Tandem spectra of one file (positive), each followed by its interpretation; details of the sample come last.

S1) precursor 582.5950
Low [up to 5%]: 254.2485,310.3106,538.5410. Mid [5 to 25%]: 283.2829,300.3095,537.5377 [C34H69N2O2+ loss of C2H7N]. High [25 to 60%]: 281.2955 [C18H37N2+],299.3061 [C18H39N2O+]. Top [over 60%]: 282.2796 [C18H36NO+].
Interpretation: [M+NH4]+ of C36H72N2O2; probably N-[2-(hexadecanoylamino)ethyl]octadecanamide, CCCCCCCCCCCCCCCCCC(=O)NCCNC(=O)CCCCCCCCCCCCCCC or a near isomer. It comes off at 7.5 min.
Chance of each structure for C36H72N2O2 [M+NH4]+: N-[2-(hexadecanoylamino)ethyl]octadecanamide, CCCCCCCCCCCCCCCCCC(=O)NCCNC(=O)CCCCCCCCCCCCCCC (72%); none of these (28%)

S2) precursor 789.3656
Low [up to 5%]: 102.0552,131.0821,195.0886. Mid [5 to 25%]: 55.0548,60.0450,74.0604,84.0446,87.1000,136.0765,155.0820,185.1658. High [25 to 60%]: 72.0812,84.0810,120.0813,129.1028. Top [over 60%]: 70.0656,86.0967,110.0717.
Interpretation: Low-mass fragments fit 155.0820 C7H11N2O2+, 136.0765 C8H10NO+, 129.1028 C6H13N2O+, 120.0813 C8H10N+, 110.0717 C5H8N3+, 86.0967 C5H12N+, 84.0810 C5H10N+, 84.0446 C4H6NO+, 74.0604 C3H8NO+, 72.0812 C4H10N+, 70.0656 C4H8N+, 60.0450 C2H6NO+, 55.0548 C4H7+. It comes off at 7.8 min.

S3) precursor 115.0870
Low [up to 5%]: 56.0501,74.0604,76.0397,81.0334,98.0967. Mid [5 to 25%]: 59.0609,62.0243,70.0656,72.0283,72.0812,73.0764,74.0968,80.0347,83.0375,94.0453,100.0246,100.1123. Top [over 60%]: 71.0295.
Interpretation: Ion C5H11N2O+, likely [M+H]+ of C5H10N2O; structure open. Much of the strong signal is not assigned to this ion. It comes off at 7.7 min.

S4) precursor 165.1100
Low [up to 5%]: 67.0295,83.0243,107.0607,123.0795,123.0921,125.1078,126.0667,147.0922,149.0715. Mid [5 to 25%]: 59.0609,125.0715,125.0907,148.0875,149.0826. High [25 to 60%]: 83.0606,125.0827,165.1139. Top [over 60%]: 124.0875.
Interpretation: Low-mass fragments fit 83.0606 C4H7N2+, 59.0609 C2H7N2+. It comes off at 7.6 min.

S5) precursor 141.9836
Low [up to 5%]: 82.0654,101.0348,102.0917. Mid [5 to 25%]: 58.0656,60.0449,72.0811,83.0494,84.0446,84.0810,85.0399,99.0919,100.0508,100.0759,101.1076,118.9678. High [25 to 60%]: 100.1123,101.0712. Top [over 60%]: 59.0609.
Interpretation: No confident match or formula. It comes off at 7.5 min.

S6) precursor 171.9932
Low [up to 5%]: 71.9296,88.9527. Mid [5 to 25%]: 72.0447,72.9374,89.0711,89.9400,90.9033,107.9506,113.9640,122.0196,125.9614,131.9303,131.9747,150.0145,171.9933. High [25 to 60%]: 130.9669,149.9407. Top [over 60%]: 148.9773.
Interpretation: Reads as inorganic or metal-containing ion. It comes off at 9.0 min.

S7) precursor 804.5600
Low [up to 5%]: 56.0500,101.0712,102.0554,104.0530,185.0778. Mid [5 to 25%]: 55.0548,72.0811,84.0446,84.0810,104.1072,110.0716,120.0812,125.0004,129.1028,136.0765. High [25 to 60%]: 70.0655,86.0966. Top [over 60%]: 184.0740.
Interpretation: Low-mass fragments fit 136.0765 C8H10NO+, 129.1028 C6H13N2O+, 120.0812 C8H10N+, 110.0716 C5H8N3+, 104.1072 C5H14NO+, 86.0966 C5H12N+, 84.0810 C5H10N+, 84.0446 C4H6NO+, 72.0811 C4H10N+, 70.0655 C4H8N+, 55.0548 C4H7+. It comes off at 7.7 min.

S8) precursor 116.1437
Low [up to 5%]: 70.0655,74.0604,74.0716,75.1001,76.0396,98.0715,100.1123 [C6H14N+ loss of CH4]. Mid [5 to 25%]: 56.0500,58.0656 [C3H8N+ loss of C4H10],59.0609,59.0735,72.0811 [C4H10N+ loss of C3H8],73.0764,75.0556,85.0398,98.0966. High [25 to 60%]: 74.0968 [C4H12N+ loss of C3H6]. Top [over 60%]: 116.1438 [precursor].
Interpretation: Ion C7H18N+, likely [M+H]+ of C7H17N; structure open. Class: Organonitrogen compounds. It comes off at 7.7 min.
Chance of each structure for C7H17N [M+H]+: N,N-diethylpropan-2-amine, CCN(CC)C(C)C (9%); CCCN(CC)CC (6%); none of these (85%)

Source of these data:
Organism or sample type: Mus musculus
Acquired on: Q Exactive
Study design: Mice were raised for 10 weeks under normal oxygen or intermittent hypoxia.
Material: aorta
Data set: 2017 Mouse intermittent hypoxia (IH) - Aorta & pulmonary artery
MassIVE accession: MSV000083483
